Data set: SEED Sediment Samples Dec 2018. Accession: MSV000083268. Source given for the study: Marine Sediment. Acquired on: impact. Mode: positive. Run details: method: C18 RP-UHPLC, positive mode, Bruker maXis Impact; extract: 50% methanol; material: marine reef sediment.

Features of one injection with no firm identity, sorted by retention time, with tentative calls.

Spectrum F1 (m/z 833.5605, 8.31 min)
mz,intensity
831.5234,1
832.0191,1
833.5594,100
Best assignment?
Best ion formula, uncertain: C42H82NaO14+. This ion alone may not settle the call.

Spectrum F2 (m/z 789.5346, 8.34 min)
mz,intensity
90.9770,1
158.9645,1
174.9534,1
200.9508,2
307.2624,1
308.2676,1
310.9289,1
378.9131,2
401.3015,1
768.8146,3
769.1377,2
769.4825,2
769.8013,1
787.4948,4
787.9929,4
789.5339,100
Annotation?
Best ion formula, uncertain: C40H78NaO13+. This ion alone may not settle the call.

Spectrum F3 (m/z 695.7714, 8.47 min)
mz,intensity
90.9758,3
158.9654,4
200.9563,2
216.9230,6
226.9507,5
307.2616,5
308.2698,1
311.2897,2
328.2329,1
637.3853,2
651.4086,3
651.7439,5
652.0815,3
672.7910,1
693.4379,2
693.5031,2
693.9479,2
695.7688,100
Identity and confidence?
Reads as inorganic or metal-containing ion. This scan alone may not settle the call.
